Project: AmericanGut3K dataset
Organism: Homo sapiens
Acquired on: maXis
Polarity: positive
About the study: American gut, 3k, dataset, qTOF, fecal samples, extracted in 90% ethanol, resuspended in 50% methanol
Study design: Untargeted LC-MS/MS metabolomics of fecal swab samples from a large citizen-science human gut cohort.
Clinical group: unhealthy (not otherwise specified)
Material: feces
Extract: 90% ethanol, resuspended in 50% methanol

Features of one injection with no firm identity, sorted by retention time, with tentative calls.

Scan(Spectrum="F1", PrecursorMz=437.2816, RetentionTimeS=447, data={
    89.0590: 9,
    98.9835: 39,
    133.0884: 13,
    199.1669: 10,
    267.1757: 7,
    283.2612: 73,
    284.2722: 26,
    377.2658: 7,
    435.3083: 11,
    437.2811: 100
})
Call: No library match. No confident formula. Fragments with one fitting formula: 89.0590 C4H9O2+.

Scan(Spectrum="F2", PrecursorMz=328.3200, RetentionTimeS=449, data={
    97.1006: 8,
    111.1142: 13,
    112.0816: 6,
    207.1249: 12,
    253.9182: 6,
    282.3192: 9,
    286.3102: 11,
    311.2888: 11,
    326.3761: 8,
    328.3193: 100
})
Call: The ion is C20H42NO2+. A better scan would help confirm this.

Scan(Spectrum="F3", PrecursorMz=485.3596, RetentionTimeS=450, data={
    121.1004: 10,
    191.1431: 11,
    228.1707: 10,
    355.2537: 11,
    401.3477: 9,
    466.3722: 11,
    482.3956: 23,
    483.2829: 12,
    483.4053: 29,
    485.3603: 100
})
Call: The ion is C29H50NaO4+. This ion alone may not settle the call.

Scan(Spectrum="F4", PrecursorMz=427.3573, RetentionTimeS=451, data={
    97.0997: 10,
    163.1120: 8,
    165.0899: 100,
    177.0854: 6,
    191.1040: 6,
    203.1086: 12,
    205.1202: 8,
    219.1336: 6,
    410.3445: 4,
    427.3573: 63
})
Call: Best ion formula, uncertain: C29H47O2+.
Peak assignments: 427.3573 C29H47O2+ precursor; 165.0899 C10H13O2+; 163.1120 C11H15O+
Candidates for C29H46O2 [M+H]+, with the chance of each: CC(C)=CCCC(C)=CCCC(C)CCCC1(C)CCc2c(C)c(O)c(C)c(C)c2O1, p=0.30; C=CC(C(C)CCC=C(C)CCCC(C)C)C1(C)CCc2c(C)c(O)c(C)c(C)c2O1, p=0.09; other, p=0.61

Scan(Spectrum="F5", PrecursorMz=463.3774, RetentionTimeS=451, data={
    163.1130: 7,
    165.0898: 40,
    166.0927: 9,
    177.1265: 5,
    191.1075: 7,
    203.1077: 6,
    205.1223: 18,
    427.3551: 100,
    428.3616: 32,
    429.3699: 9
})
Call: [M+H]+ of C29H50O4; a weak lead is Cc1c(C)c2c(c(C)c1O)CCC(C)(CCCC(C)CCCC(C)(O)CCCC(C)(C)O)O2 or something close to it. Likely class: Prenol lipids.
Peak assignments: 427.3551 C29H47O2+ loss of 2 H2O; 205.1223 C13H17O2+; 177.1265 C12H17O+; 165.0898 C10H13O2+
Candidates for C29H50O4 [M+H]+, with the chance of each: Cc1c(C)c2c(c(C)c1O)CCC(C)(CCCC(C)CCCC(C)(O)CCCC(C)(C)O)O2, p=0.37; CC1=C(C)C(=O)C(CCC(C)(O)CCCC(C)CCCC(C)CCCC(C)(C)O)=C(C)C1=O, p=0.10; Cc1c(C)c2c(c(C)c1O)CCC(C)(CCCC(C)CC(O)CC(C)CCCC(C)(C)O)O2, p=0.09; Cc1c(C)c2c(c(C)c1O)CC(O)C(C)(CCCC(C)CCCC(C)CCCC(C)CO)O2 (in silico), p=0.04; other, p=0.40

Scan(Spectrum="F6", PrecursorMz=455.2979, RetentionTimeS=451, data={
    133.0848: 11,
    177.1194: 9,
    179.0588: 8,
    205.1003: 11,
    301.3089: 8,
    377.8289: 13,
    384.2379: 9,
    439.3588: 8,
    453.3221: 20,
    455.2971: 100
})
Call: Best ion formula, uncertain: C23H44NaO7+. This ion alone may not settle the call.

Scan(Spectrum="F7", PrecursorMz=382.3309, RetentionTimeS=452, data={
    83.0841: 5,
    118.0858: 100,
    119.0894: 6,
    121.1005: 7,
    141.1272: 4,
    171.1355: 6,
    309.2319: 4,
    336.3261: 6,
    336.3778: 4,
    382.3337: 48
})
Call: Tentatively the lipid FA 18:1 amide of valine (C23H43NO3, [M+H]+).
Peak assignments: 382.3337 C23H44NO3+ precursor; 336.3261 C22H42NO+ loss of CH2O2; 141.1272 C9H17O+; 121.1005 C9H13+; 118.0858 C5H12NO2+

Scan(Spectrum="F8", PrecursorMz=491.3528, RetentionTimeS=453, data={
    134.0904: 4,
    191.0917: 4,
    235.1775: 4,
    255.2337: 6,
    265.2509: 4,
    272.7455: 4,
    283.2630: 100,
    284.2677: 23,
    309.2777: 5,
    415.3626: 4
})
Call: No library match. Tentative formulas, best first: C33H47O3+ (score 0.14, explains 36%).

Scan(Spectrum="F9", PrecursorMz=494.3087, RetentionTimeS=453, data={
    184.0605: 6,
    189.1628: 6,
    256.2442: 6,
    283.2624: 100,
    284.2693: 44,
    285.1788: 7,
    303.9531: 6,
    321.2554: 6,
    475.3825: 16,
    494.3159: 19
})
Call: Best ion formula, uncertain: C25H45NNaO7+. This ion alone may not settle the call.
Peak assignments: 283.2624 C18H35O2+; 189.1628 C14H21+; 184.0605 C8H10NO4+

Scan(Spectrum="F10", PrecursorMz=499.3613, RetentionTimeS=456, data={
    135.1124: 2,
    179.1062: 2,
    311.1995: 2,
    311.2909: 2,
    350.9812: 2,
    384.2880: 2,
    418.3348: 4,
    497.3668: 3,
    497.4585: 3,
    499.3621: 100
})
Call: Best ion formula, uncertain: C26H52NaO7+. This ion alone may not settle the call.

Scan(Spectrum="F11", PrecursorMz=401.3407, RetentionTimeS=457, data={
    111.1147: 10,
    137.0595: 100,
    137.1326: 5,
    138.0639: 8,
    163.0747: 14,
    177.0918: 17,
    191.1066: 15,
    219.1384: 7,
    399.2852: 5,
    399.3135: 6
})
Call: The ion is C27H45O2+. A better scan would help confirm this.
Peak assignments: 219.1384 C14H19O2+ loss of C13H26; 191.1066 C12H15O2+; 163.0747 C10H11O2+; 137.1326 C10H17+; 137.0595 C8H9O2+
Candidates for C27H44O2 [M+H]+, with the chance of each: 2,8-dimethyl-2-(4,8,12-trimethyltridecyl)chromen-6-ol, Cc1cc(O)cc2c1OC(C)(CCCC(C)CCCC(C)CCCC(C)C)C=C2, p=0.16; CC(=CCCC(C)CCCC1(C)CCc2cc(O)cc(C)c2O1)CCCC(C)C, p=0.09; CC(=CCCC1(C)CCc2cc(O)cc(C)c2O1)CCCC(C)CCCC(C)C, p=0.06; CC(C)=CCCC(C)CCCC(C)CCCC1(C)CCc2cc(O)cc(C)c2O1, p=0.04; other, p=0.65

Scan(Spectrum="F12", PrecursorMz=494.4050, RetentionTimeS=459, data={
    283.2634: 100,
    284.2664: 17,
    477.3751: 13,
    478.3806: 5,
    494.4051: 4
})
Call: The ion is C26H56NO7+. Some main peaks are unassigned, so the spectrum may be mixed.

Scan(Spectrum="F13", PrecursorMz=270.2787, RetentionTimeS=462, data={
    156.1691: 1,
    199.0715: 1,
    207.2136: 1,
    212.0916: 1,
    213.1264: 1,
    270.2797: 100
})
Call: The ion is C17H36NO+. A better scan would help confirm this.

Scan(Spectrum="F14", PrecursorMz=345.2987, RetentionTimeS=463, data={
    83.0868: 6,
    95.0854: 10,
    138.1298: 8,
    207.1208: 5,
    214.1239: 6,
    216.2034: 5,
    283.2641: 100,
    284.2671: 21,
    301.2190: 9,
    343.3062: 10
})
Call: Best ion formula, uncertain: C20H41O4+. A better scan would help confirm this.

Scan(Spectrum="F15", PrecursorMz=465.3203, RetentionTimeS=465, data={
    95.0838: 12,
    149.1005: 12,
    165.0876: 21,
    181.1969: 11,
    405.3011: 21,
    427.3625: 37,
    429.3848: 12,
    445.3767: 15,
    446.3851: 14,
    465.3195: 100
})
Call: Best ion formula, uncertain: C25H46NaO6+. A better scan would help confirm this.
